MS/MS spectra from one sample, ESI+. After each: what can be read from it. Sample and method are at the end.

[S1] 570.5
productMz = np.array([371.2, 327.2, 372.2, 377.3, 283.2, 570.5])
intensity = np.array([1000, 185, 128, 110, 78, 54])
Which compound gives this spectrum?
Tentative composition C29H64NO9+. Confidence 0.65. Retention 8.0 min.
Chance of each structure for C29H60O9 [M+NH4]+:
- CCCCCCCCCCCC(C)OCCOCCOCCOCCOCCOCCOCCOCCO (26%)
- CCCCCCCCCCC(CC)OCCOCCOCCOCCOCCOCCOCCOCCO (in silico) (3%)
- other (71%)

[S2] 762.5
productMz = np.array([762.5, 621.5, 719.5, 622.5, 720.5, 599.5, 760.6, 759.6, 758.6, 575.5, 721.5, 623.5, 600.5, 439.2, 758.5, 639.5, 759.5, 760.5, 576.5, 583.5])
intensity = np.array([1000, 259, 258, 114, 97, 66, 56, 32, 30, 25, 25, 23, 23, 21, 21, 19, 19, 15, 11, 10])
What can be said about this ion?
Ion C41H74NNaO8P+, likely [M+Na]+ of C41H74NO8P; structure open. Likely class: Glycerophospholipids. Confidence 0.90. Retention 8.2 min.

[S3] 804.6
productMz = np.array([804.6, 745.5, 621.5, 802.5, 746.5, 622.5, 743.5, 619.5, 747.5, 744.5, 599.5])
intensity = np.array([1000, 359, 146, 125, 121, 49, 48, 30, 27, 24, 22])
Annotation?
Tentatively the lipid PC 36:4 (C44H80NO8P, [M+Na]+). Confidence 0.63. Retention 8.4 min.

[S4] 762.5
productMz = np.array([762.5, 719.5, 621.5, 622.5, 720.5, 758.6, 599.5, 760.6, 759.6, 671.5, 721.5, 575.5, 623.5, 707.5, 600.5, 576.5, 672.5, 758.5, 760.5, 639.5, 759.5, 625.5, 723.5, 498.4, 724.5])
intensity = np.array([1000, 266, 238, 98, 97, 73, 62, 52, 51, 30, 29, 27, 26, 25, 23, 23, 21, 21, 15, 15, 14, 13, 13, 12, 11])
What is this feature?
Ion C41H74NNaO8P+, likely [M+Na]+ of C41H74NO8P; structure open. Likely class: Glycerophospholipids. Confidence 0.87. Retention 8.7 min.

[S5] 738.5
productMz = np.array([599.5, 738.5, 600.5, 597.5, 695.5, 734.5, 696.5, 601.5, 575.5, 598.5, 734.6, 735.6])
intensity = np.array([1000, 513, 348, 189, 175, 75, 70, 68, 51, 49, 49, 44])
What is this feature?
Tentative composition C41H73NO8P+. Likely class: Glycerophospholipids. Confidence 0.77. Retention 9.7 min.

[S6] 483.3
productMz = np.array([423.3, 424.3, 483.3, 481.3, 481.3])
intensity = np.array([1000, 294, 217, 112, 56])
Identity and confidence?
Ion C29H48NaO4+, likely [M+Na]+ of C29H48O4; structure open. Confidence 0.86. Retention 10.2 min.
Chance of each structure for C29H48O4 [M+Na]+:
- CC(=O)OC1CCC2(C)C3CCC4(C)C(C(C)CCCC(C)C)CCC4C3CC(=O)C2(O)C1 (16%)
- CC(=O)OC1CC2C3CCC(C(C)C=CCC(C)C)C3(C)CCC2C2(C)CCC(O)CC12O (in silico) (3%)
- other (81%)

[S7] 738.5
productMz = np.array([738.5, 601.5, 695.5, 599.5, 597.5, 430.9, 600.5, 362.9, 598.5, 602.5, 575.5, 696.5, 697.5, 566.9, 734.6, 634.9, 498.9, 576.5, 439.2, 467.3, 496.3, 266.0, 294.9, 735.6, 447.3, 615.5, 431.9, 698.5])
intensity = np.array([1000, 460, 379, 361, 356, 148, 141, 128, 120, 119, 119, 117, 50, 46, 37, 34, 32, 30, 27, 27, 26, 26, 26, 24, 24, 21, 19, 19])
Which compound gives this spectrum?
Tentative composition C41H73NO8P+. Retention 11.2 min.

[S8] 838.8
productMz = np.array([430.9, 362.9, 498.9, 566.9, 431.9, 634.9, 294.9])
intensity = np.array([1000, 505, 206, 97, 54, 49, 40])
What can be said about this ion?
Likely salt cluster ion: C12H8O20F6Na11+. Confidence 0.92. Retention 11.2 min.

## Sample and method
Organism or sample type: Fungus (unidentified, possibly Aspergillus)
Run details: setting: brine lake
